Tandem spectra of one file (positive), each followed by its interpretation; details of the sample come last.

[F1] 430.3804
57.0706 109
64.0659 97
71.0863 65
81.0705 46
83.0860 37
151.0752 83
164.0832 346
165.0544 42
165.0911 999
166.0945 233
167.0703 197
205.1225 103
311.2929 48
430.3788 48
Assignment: Fragments with one fitting formula: 71.0863 C5H11+, 57.0706 C4H9+. RT = 637 s

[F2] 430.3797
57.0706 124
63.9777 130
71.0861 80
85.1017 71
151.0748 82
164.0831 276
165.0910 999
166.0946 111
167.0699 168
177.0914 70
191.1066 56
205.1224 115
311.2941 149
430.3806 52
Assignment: Fragments with one fitting formula: 85.1017 C6H13+, 71.0861 C5H11+, 57.0706 C4H9+. RT = 639 s

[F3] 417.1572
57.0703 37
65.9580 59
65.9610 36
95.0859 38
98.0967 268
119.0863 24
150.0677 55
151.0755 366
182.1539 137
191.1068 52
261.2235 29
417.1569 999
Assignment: Fragments with one fitting formula: 119.0863 C9H11+, 98.0967 C6H12N+, 95.0859 C7H11+, 57.0703 C4H9+. RT = 636 s

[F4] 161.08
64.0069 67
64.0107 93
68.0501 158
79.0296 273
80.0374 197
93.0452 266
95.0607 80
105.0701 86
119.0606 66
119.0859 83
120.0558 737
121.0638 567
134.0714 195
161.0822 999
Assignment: Fragments with one fitting formula: 95.0607 C5H7N2+, 93.0452 C5H5N2+, 79.0296 C4H3N2+, 68.0501 C4H6N+. RT = 636 s

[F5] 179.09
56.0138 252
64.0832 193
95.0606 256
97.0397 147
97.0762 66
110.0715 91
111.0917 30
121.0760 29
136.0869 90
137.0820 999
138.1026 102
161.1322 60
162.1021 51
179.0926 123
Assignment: Fragments with one fitting formula: 110.0715 C5H8N3+, 97.0762 C5H9N2+, 97.0397 C4H5N2O+, 95.0606 C5H7N2+, 56.0138 C2H2NO+. RT = 643 s

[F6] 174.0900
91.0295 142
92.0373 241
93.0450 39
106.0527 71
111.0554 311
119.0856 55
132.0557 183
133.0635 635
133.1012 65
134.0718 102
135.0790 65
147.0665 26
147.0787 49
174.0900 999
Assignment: Fragments with one fitting formula: 132.0557 C7H6N3+, 119.0856 C9H11+. RT = 638 s

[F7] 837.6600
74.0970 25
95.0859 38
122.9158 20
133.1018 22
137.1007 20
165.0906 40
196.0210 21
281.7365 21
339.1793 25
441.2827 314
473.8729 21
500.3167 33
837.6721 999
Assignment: Fragments with one fitting formula: 133.1018 C10H13+, 95.0859 C7H11+, 74.0970 C4H12N+. RT = 638 s

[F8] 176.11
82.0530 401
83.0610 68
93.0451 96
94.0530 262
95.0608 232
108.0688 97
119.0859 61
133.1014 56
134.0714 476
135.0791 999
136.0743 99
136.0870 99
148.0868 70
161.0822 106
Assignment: Unassigned. RT = 636 s

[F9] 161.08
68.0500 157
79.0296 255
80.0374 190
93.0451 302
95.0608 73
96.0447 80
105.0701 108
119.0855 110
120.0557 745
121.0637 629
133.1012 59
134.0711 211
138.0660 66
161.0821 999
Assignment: Fragments with one fitting formula: 134.0711 C7H8N3+, 96.0447 C5H6NO+, 95.0608 C5H7N2+, 93.0451 C5H5N2+, 79.0296 C4H3N2+, 68.0500 C4H6N+. RT = 643 s

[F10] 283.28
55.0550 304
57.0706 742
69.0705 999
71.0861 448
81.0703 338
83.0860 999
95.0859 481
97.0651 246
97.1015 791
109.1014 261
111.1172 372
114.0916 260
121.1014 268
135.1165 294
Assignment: Fragments with one fitting formula: 83.0860 C6H11+, 81.0703 C6H9+, 71.0861 C5H11+, 69.0705 C5H9+, 57.0706 C4H9+, 55.0550 C4H7+. RT = 634 s

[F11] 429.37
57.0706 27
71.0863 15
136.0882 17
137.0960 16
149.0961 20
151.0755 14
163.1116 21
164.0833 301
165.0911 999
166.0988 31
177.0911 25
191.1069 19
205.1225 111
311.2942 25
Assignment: Not annotated. RT = 635 s

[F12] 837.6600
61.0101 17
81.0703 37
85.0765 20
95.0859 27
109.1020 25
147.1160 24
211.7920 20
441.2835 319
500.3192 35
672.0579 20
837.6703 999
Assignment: Fragments with one fitting formula: 109.1020 C8H13+, 95.0859 C7H11+, 85.0765 C4H9N2+, 81.0703 C6H9+. RT = 641 s

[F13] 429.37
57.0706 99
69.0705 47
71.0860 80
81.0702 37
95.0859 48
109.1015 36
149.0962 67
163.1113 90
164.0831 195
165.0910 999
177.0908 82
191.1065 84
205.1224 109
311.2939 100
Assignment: Fragments with one fitting formula: 71.0860 C5H11+, 57.0706 C4H9+. RT = 639 s

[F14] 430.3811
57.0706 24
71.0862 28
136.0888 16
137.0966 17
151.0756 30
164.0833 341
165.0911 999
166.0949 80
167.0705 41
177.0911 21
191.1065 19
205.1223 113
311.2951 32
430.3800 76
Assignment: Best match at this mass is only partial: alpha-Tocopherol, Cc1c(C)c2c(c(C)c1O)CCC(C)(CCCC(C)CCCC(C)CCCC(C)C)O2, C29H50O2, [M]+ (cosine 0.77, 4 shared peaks). RT = 636 s

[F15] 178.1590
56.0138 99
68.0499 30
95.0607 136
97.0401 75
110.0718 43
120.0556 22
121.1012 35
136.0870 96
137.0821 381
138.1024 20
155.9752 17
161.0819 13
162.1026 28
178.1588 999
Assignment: Fragments with one fitting formula: 68.0499 C4H6N+. RT = 642 s

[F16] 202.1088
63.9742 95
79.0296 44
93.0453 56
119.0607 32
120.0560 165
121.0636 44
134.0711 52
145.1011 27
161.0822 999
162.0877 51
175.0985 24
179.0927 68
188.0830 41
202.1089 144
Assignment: Fragments with one fitting formula: 134.0711 C7H8N3+, 120.0560 C6H6N3+, 93.0453 C5H5N2+. RT = 636 s

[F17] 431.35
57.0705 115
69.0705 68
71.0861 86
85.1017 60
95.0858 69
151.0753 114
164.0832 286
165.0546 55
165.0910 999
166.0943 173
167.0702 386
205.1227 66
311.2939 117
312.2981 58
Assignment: Fragments with one fitting formula: 95.0858 C7H11+, 85.1017 C6H13+, 71.0861 C5H11+, 69.0705 C5H9+, 57.0705 C4H9+. RT = 639 s

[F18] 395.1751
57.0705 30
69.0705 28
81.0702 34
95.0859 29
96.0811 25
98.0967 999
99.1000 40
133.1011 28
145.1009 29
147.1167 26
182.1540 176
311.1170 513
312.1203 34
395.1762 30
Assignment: Fragments with one fitting formula: 98.0967 C6H12N+. RT = 641 s

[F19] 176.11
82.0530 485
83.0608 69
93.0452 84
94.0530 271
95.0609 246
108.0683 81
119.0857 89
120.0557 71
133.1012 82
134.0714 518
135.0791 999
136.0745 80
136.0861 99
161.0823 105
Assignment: Not annotated. RT = 644 s

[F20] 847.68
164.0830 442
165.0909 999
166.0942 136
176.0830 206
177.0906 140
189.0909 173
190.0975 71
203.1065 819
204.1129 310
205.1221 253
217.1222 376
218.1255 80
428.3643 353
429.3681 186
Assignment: No confident match or formula. RT = 639 s

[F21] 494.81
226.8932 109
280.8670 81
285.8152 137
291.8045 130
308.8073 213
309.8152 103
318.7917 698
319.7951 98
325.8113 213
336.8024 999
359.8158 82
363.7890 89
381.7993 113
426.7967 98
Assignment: Likely inorganic or metal-containing ion. RT = 642 s

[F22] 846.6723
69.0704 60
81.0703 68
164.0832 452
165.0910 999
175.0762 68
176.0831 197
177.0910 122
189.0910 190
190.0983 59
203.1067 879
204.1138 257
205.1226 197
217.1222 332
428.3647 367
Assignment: Fragments with one fitting formula: 81.0703 C6H9+, 69.0704 C5H9+. RT = 642 s

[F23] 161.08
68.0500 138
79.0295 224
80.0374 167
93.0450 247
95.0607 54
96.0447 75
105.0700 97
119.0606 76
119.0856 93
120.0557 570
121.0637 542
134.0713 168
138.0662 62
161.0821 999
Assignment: Fragments with one fitting formula: 96.0447 C5H6NO+, 95.0607 C5H7N2+, 93.0450 C5H5N2+, 79.0295 C4H3N2+, 68.0500 C4H6N+. RT = 639 s

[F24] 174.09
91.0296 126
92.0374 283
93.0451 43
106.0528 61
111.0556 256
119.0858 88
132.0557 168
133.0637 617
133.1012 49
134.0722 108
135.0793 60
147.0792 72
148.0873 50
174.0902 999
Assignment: Fragments with one fitting formula: 132.0557 C7H6N3+, 119.0858 C9H11+. RT = 635 s

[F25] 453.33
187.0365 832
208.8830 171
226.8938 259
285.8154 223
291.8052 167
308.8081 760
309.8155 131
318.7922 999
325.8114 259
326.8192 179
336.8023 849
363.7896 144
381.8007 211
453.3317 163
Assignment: No confident match or formula. RT = 641 s

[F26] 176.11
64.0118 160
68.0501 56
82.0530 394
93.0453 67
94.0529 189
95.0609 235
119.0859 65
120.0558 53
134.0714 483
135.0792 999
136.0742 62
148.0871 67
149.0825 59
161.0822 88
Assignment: Not annotated. RT = 640 s

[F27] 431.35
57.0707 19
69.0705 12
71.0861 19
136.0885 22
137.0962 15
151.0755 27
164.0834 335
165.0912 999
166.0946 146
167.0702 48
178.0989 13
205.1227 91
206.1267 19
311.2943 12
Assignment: Unassigned. RT = 635 s

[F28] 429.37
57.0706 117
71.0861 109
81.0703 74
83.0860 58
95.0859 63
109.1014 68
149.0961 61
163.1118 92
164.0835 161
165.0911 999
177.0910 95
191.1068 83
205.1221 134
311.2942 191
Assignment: Fragments with one fitting formula: 109.1014 C8H13+, 95.0859 C7H11+, 83.0860 C6H11+, 81.0703 C6H9+, 71.0861 C5H11+, 57.0706 C4H9+. RT = 643 s

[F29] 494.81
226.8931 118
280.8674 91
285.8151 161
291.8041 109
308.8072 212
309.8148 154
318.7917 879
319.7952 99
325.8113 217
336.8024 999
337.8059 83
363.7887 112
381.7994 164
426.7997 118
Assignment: Likely inorganic or metal-containing ion. RT = 638 s

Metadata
Organism or sample type: Euphorbiaceae
Mass spectrometer: Q-Exactive Plus
Preparation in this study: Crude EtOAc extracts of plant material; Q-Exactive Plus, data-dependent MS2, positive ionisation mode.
Setting: New Caledonia
Material: plant crude extract
Method: Q-Exactive Plus, ddMS2, positive mode
Extract: ethyl acetate
Study: New Caledonian Euphorbiaceae part1
Repository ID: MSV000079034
